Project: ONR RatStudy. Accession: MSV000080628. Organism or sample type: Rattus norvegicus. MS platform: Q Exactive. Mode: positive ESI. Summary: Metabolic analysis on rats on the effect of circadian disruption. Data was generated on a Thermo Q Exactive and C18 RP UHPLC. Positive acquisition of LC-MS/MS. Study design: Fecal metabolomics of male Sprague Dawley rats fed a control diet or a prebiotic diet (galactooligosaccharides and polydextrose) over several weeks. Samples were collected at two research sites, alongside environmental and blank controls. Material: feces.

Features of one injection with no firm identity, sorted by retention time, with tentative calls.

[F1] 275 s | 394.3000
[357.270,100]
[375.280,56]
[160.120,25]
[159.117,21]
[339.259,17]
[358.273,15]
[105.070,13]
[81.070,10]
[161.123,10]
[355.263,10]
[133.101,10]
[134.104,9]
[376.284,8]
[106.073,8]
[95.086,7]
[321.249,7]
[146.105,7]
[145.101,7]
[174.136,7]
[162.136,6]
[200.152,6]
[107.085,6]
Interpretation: Low-mass fragments fit 159.117 C12H15+, 145.101 C11H13+, 133.101 C10H13+, 105.070 C8H9+, 95.086 C7H11+, 81.070 C6H9+.

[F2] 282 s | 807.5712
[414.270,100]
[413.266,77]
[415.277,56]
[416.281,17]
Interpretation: Ion formula C48H80NaO8+; adduct and structure open. Another ion of the same compound would help confirm this. Much of the strong signal is not assigned to this ion.

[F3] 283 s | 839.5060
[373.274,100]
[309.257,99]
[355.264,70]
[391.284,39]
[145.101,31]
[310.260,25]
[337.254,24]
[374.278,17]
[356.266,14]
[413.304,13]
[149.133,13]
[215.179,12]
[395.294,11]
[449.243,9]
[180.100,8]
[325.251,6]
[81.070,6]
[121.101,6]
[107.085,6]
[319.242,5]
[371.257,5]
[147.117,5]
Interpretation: Low-mass fragments fit 149.133 C11H17+, 147.117 C11H15+, 145.101 C11H13+, 107.085 C8H11+, 81.070 C6H9+.
